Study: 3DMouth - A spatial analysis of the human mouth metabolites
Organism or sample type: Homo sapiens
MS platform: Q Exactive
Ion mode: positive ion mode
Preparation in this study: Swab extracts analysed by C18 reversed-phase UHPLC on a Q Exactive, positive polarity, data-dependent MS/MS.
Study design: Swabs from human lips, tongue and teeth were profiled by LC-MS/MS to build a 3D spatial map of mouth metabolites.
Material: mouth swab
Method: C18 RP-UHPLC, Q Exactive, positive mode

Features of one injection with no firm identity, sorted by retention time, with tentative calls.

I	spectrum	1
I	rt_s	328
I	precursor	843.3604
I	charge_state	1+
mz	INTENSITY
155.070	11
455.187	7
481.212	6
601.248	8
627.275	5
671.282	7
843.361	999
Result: C38H60NaO19+; most likely C38H60O19 as [M+Na]+. No structure assigned. Another ion of the same compound would help confirm this.

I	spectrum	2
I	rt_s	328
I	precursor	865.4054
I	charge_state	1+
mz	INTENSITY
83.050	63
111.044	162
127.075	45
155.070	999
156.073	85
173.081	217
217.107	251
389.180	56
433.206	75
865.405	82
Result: Best ion formula, uncertain: C40H65O20+.

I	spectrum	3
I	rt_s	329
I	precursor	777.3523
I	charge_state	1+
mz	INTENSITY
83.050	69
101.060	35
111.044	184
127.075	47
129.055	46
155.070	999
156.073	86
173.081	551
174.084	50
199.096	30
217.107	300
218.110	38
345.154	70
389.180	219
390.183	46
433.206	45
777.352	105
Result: C36H57O18+; most likely C18H28O9 as [2M+H]+. No structure assigned. Another ion of the same compound would help confirm this.

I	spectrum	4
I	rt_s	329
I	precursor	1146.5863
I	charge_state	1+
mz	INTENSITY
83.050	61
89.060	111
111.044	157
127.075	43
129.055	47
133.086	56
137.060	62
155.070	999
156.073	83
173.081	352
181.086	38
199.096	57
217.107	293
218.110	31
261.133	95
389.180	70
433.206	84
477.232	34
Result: C52H92NO26+; most likely C26H44O13 as [2M+NH4]+. No structure assigned. Class: Carboxylic acids and derivatives. Another ion of the same compound would help confirm this.

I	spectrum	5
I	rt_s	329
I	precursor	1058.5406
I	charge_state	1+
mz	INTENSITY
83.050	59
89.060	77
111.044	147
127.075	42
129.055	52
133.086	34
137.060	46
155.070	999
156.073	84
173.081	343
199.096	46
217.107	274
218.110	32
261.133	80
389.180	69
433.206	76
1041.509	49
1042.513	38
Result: Best ion formula, uncertain: C48H84NO24+.

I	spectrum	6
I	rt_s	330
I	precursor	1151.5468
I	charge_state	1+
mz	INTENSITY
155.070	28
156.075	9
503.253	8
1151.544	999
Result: C52H88NaO26+; most likely C26H44O13 as [2M+Na]+. No structure assigned. Another ion of the same compound would help confirm this.

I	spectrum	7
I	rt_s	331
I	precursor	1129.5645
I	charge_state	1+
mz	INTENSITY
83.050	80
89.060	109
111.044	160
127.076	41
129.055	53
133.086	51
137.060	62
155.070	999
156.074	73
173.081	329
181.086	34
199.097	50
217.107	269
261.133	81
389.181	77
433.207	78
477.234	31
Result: C52H89O26+; most likely C26H44O13 as [2M+H]+. No structure assigned. Class: Carboxylic acids and derivatives. Another ion of the same compound would help confirm this.

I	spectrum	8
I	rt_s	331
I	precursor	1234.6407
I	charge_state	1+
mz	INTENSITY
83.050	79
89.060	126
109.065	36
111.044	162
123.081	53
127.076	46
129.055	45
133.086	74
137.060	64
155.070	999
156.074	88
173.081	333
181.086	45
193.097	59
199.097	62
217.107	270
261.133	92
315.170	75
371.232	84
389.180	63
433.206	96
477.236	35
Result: Best ion formula, uncertain: C56H100NO28+. Another ion of the same compound would help confirm this.

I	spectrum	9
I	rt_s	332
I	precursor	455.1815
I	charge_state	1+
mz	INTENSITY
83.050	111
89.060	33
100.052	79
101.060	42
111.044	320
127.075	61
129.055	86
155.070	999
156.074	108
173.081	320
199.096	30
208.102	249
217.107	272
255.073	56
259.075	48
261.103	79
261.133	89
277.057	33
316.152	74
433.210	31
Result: Candidate ion formulas, none certain: C24H27N2O7+ 0.17.

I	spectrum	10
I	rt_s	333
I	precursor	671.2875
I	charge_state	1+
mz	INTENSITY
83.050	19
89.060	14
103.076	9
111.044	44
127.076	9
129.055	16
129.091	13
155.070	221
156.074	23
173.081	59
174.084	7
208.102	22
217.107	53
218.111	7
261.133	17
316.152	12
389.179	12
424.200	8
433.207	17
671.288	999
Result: C30H48NaO15+; most likely C30H48O15 as [M+Na]+. No structure assigned. Class: Carboxylic acids and derivatives. Another ion of the same compound would help confirm this.

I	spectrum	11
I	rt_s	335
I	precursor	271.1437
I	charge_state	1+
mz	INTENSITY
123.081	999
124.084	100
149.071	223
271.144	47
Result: C16H19N2O2+; most likely C16H18N2O2 as [M+H]+. No structure assigned.

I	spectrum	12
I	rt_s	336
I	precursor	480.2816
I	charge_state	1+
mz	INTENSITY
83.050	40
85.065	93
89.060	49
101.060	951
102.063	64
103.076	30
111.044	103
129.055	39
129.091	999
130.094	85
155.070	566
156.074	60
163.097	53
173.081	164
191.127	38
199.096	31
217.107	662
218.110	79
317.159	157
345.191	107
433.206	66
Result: Candidate ion formulas, none certain: C22H42NO10+ 0.23.

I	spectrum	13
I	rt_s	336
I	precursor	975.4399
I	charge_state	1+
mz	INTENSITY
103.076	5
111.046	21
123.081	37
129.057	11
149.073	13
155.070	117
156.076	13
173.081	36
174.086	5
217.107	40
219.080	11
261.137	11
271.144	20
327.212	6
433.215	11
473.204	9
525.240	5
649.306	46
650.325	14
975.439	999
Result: Best ion formula, uncertain: C44H72NaO22+. Another ion of the same compound would help confirm this.

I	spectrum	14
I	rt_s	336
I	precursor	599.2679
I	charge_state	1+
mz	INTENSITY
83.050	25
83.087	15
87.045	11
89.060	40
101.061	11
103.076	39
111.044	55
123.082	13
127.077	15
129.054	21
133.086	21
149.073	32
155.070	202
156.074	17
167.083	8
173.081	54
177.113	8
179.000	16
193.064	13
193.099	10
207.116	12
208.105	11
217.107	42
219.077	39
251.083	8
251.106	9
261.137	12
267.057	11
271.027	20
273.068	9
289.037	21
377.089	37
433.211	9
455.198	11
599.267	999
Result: By mass alone: 127.077 C7H11O2+, 123.082 C8H11O+, 101.061 C5H9O2+, 89.060 C4H9O2+, 83.087 C6H11+.

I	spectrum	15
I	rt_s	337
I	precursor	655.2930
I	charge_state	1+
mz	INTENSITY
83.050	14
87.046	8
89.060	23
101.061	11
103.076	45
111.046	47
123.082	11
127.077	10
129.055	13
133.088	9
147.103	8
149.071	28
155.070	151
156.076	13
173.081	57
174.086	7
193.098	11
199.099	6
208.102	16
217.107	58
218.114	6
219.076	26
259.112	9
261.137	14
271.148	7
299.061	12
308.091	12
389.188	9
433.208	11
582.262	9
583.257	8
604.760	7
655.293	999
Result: By mass alone: 127.077 C7H11O2+, 123.082 C8H11O+, 111.046 C6H7O2+, 101.061 C5H9O2+, 89.060 C4H9O2+.

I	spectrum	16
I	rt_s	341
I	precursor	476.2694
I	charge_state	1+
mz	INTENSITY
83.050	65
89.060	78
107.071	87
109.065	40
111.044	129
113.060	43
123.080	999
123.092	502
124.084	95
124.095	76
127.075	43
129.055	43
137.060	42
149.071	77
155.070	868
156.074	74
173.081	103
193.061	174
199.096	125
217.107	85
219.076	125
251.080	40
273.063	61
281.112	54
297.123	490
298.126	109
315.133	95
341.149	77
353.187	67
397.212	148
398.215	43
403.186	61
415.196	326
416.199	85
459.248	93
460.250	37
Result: By mass alone: 107.071 C4H11O3+, 89.060 C4H9O2+.
